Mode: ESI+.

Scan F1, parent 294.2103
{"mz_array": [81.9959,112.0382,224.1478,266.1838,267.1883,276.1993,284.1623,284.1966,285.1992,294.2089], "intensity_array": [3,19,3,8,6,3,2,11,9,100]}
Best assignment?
Precursor loses H2O to 276.1993. No formula scored well. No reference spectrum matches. Elutes at 375 s.

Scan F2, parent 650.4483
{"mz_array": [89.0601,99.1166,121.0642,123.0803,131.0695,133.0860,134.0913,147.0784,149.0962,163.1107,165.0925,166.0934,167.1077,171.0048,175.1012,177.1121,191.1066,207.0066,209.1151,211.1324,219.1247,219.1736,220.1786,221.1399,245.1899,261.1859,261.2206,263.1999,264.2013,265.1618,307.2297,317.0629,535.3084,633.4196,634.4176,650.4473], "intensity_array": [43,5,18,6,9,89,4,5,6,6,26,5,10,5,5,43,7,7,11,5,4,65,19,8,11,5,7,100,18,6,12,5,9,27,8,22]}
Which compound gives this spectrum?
[M+NH4]+ of C33H60O11; a weak lead is CCCCCCCCOc1ccc(COCCOCCOCCOCCOCCOCCOCCOCCOCCO)cc1 or something close to it. Class: Benzene and substituted derivatives. Elutes at 385 s.
Assigned peaks: 89.0601: C4H9O2+ | 99.1166: C7H15+ | 121.0642: C8H9O+ | 123.0803: C8H11O+ | 131.0695: C6H11O3+ | 133.0860: C6H13O3+ | 149.0962: C10H13O+ | 163.1107: C11H15O+ | 177.1121: C8H17O4+ | 191.1066: C12H15O2+ | 211.1324: C12H19O3+ | 219.1736: C15H23O+ | 245.1899: C17H25O+ | 261.2206: C18H29O+ | 263.1999: C17H27O2+ | 307.2297: C22H29N+• | 535.3084: C26H47O11+ | 633.4196: C33H61O11+ | 650.4473: C33H64NO11+ precursor

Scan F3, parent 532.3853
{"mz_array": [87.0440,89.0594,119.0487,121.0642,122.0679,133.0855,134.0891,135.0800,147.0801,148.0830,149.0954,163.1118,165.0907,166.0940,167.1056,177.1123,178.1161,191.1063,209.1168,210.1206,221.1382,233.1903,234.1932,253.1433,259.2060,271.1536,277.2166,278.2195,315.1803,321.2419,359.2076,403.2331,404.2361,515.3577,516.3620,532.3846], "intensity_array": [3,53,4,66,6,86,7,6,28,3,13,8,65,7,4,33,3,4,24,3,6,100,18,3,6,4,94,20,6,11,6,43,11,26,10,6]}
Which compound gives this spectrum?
[M+NH4]+ of C28H50O8, probably CC(C)(C)CC(C)(C)c1ccc(OCCOCCOCCOCCOCCOCCOCCO)cc1. Class: Benzene and substituted derivatives. Elutes at 403 s.
Candidates for C28H50O8 [M+NH4]+, with the chance of each: CC(C)(C)CC(C)(C)c1ccc(OCCOCCOCCOCCOCCOCCOCCO)cc1 0.76 | not listed 0.24
Assigned peaks: 121.0642: C8H9O+ | 135.0800: C9H11O+ | 147.0801: C10H11O+ | 149.0954: C10H13O+ | 163.1118: C11H15O+ | 165.0907: C10H13O2+ | 191.1063: C12H15O2+ | 209.1168: C12H17O3+ | 233.1903: C16H25O+ (*CCOc1ccc(C(C)(C)CC(C)(C)C)cc1) | 259.2060: C18H27O+ | 277.2166: C18H29O2+ (*CCOCCOc1ccc(C(C)(C)CC(C)(C)C)cc1) | 315.1803: C16H27O6+ | 403.2331: C20H35O8+ (*c1ccc(OCCOCCOCCOCCOCCOCCOCCO)cc1) | 515.3577: C28H51O8+ | 532.3846: C28H54NO8+ precursor

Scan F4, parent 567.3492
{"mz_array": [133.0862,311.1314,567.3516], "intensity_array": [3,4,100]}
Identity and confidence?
Ion C29H52NaO9+, likely [M+Na]+ of C29H52O9; structure open. Another ion of the same compound would help confirm this. Elutes at 388 s.
Assigned peaks: 133.0862: C6H13O3+ | 311.1314: C12H23O9+ | 567.3516: C29H52NaO9+ precursor

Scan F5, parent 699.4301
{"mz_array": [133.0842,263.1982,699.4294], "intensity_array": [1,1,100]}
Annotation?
Ion formula C35H64NaO12+; adduct and structure open. Another ion of the same compound would help confirm this. Elutes at 385 s.

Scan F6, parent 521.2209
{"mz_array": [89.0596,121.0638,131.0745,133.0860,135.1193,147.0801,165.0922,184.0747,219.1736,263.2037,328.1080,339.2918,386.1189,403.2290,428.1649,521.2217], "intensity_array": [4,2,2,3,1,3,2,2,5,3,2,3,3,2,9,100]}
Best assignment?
Tentatively CC(C)c1c(C(=O)Nc2ccccc2)c(-c2ccccc2)c(-c2ccc(F)cc2)n1CCCCC(=O)O (C31H31FN2O3, [M+Na]+). Class: Pyrroles. Another ion of the same compound would help confirm this. Elutes at 388 s.
Assigned peaks: 121.0638: C8H9O+ | 165.0922: C7H14FO3+ | 386.1189: C24H17FNO3+ | 428.1649: C27H23FNO3+ | 521.2217: C31H31FN2NaO3+ precursor

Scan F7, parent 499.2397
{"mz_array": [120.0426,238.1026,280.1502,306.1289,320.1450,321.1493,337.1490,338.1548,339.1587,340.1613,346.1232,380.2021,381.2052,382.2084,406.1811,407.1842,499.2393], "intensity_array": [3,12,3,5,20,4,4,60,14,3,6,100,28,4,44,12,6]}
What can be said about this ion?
[M+H]+ of C31H31FN2O3, probably CC(C)c1c(C(=O)Nc2ccccc2)c(-c2ccccc2)c(-c2ccc(F)cc2)n1CCCCC(=O)O. Class: Pyrroles. Elutes at 387 s.
Candidates for C31H31FN2O3 [M+H]+, with the chance of each: CC(C)c1c(C(=O)Nc2ccccc2)c(-c2ccccc2)c(-c2ccc(F)cc2)n1CCCCC(=O)O 0.74 | not listed 0.26
Assigned peaks: 238.1026: C16H13FN+ | 306.1289: C20H17FNO+ | 320.1450: C21H19FNO+ | 338.1548: C21H21FNO2+ | 346.1232: C22H17FNO2+ | 380.2021: C24H27FNO2+ | 406.1811: C25H25FNO3+ | 499.2393: C31H32FN2O3+ precursor

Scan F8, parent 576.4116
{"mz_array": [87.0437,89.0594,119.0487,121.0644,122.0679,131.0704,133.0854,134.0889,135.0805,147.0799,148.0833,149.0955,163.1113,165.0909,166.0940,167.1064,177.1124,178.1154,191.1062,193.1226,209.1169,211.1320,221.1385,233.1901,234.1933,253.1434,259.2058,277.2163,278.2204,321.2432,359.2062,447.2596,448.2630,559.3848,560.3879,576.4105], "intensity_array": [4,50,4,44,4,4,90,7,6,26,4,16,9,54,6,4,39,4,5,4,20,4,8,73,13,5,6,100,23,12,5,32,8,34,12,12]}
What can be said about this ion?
Tentatively Anapoe-X-114, CC(C)(C)CC(C)(C)c1ccc(OCCOCCOCCOCCOCCOCCOCCOCCO)cc1 (C30H54O9, [M+NH4]+). Class: Benzene and substituted derivatives. Elutes at 403 s.
Candidates for C30H54O9 [M+NH4]+, with the chance of each: Anapoe-X-114, CC(C)(C)CC(C)(C)c1ccc(OCCOCCOCCOCCOCCOCCOCCOCCO)cc1 0.59 | not listed 0.41
Assigned peaks: 87.0437: C4H7O2+ | 89.0594: C4H9O2+ | 121.0644: C8H9O+ | 131.0704: C6H11O3+ | 133.0854: C6H13O3+ | 135.0805: C9H11O+ | 147.0799: C10H11O+ | 149.0955: C10H13O+ | 163.1113: C11H15O+ | 165.0909: C10H13O2+ | 167.1064: C10H15O2+ | 177.1124: C8H17O4+ | 191.1062: C12H15O2+ | 209.1169: C12H17O3+ | 221.1385: C10H21O5+ | 233.1901: C16H25O+ | 253.1434: C14H21O4+ | 259.2058: C18H27O+ | 277.2163: C18H29O2+ | 359.2062: C18H31O7+ | 447.2596: C22H39O9+ | 559.3848: C30H55O9+ | 576.4105: C30H58NO9+ precursor

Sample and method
Organism: Homo sapiens
Acquired on: maXis
Preparation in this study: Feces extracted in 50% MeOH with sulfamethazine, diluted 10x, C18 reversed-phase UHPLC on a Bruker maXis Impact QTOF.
Treatment: with buffer
Clinical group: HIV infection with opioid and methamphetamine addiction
Method: C18 RP-UHPLC, Bruker maXis Impact
Extract: 50% methanol
Material: feces
Dataset: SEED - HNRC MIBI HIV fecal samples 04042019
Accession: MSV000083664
